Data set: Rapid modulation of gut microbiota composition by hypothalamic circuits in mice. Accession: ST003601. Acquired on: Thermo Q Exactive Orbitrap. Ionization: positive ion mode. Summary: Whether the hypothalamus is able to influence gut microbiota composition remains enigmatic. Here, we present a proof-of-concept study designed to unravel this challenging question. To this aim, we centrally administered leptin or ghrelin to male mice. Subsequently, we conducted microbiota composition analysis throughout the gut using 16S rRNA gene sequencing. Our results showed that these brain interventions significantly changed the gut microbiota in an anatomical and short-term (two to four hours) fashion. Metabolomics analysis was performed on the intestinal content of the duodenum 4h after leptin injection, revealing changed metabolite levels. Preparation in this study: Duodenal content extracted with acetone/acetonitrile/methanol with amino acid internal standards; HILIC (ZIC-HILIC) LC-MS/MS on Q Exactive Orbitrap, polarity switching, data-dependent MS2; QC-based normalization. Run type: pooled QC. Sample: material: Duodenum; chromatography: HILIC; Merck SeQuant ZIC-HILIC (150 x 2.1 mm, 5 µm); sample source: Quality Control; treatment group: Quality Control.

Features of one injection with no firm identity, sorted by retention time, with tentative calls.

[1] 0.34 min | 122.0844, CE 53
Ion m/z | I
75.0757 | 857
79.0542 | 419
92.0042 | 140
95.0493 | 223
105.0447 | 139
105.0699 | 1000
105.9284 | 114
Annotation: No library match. Formula: undetermined. Low-mass fragments fit 79.0542 C6H7+. The spectrum may be mixed.

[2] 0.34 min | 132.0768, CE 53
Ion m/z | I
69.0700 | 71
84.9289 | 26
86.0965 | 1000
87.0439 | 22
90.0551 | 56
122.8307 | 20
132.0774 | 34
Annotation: The ion is C4H10N3O2+. Some main peaks are unassigned, so the spectrum may be mixed. The spectrum may be mixed.

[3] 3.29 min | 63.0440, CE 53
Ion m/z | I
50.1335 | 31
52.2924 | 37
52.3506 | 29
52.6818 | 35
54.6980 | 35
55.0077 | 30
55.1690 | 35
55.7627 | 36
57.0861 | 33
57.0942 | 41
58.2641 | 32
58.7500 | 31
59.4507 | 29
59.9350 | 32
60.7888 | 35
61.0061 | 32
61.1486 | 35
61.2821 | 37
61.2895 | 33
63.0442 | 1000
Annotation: Best ion formula, uncertain: C2H7O2+.

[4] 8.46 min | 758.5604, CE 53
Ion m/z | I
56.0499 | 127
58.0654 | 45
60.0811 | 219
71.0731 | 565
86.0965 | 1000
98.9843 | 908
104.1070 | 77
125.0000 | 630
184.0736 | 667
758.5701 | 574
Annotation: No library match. Formula: undetermined. Low-mass fragments fit 104.1070 C5H14NO+, 86.0965 C5H12N+, 60.0811 C3H10N+, 56.0499 C3H6N+.

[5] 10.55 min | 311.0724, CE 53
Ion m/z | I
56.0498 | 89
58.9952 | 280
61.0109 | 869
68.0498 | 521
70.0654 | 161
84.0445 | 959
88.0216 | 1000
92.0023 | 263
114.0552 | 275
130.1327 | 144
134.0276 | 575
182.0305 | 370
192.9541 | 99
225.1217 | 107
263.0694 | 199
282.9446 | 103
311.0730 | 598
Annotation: Assigned ions: 88.0216 C3H6NS+, 84.0445 C4H6NO+. Ion C10H19N2O5S2+, likely [M+H]+ of C10H18N2O5S2; structure open. Likely class: Carboxylic acids and derivatives. Confidence 0.84.
Possible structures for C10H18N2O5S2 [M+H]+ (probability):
22% CSCSCC(NC(=O)CCC(N)C(=O)O)C(=O)O (in silico)
78% not listed

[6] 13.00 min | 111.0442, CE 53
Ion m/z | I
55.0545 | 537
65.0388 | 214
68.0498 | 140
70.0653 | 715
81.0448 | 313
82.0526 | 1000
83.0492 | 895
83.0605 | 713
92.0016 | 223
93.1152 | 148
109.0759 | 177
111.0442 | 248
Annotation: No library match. Formula: undetermined. Precursor loses CO to 83.0492, CH2O2 to 65.0388. Low-mass fragments fit 83.0492 C5H7O+, 81.0448 C4H5N2+, 65.0388 C5H5+, 55.0545 C4H7+.

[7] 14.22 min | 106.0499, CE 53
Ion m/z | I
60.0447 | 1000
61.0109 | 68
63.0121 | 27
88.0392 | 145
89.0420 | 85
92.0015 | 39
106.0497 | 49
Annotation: Assigned ions: 88.0392 C3H6NO2+, 60.0447 C2H6NO+. [M+H]+ of C3H7NO3, probably SERINE, NC(CO)C(=O)O. Likely class: Carboxylic acids and derivatives. Confidence 0.79.
Possible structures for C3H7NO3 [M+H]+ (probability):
79% SERINE, NC(CO)C(=O)O
21% not listed

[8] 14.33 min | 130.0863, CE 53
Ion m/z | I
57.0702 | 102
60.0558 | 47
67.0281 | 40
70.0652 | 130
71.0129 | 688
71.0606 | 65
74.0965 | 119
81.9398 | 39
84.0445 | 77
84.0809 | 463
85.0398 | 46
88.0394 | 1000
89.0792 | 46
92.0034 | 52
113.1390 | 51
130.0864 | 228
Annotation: Assigned ions: 88.0394 C3H6NO2+, 71.0129 C3H3O2+. Ion C6H12NO2+, likely [M+H]+ of C6H11NO2; structure open. Confidence 0.85.

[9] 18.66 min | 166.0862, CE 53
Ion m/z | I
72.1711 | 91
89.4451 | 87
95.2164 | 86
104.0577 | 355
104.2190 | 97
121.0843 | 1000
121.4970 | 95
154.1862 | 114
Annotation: Best ion formula, uncertain: C9H12NO2+. Some main peaks are unassigned, so the spectrum may be mixed.

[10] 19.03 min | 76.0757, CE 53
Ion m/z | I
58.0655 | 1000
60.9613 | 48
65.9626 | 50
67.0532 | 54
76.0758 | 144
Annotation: Ion C3H10NO+, likely [M+H]+ of C3H9NO; structure open. Likely class: Organonitrogen compounds. Confidence 0.97. The spectrum may be mixed.
Possible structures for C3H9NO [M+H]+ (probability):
41% Trimethylamine N-oxide, C[N+](C)(C)[O-]
23% 1-Amino-2-propanol, CC(O)CN
6% Alaninol, CC(N)CO
30% not listed

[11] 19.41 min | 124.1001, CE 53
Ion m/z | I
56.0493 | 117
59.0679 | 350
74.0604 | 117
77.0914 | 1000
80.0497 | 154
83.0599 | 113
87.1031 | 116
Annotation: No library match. Formula: undetermined. Low-mass fragments fit 80.0497 C5H6N+, 56.0493 C3H6N+. The spectrum may be mixed.

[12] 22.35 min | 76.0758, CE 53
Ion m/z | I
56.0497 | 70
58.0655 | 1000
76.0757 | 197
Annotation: [M+H]+ of C3H9NO, probably N-Methylethanolamine, CNCCO. Confidence 0.74. The spectrum may be mixed.
Possible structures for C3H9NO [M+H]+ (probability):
74% N-Methylethanolamine, CNCCO
4% Trimethylamine N-oxide, C[N+](C)(C)[O-]
22% not listed

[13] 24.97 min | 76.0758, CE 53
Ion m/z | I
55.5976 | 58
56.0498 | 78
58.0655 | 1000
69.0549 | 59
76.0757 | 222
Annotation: Ion C3H10NO+, likely [M+H]+ of C3H9NO; structure open. Likely class: Organonitrogen compounds. Confidence 0.80. The spectrum may be mixed.
Possible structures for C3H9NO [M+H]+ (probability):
34% Trimethylamine N-oxide, C[N+](C)(C)[O-]
4% 1-Amino-2-propanol, CC(O)CN
62% not listed

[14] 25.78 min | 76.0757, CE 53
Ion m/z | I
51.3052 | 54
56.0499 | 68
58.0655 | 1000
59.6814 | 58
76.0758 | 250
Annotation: [M+H]+ of C3H9NO, probably N-Methylethanolamine, CNCCO. Likely class: Organonitrogen compounds. Confidence 0.74. The spectrum may be mixed.
Possible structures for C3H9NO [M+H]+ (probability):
74% N-Methylethanolamine, CNCCO
4% Trimethylamine N-oxide, C[N+](C)(C)[O-]
22% not listed

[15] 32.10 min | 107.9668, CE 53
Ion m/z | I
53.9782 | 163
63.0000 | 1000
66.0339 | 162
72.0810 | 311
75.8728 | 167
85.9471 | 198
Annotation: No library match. Formula: undetermined. The spectrum may be mixed.
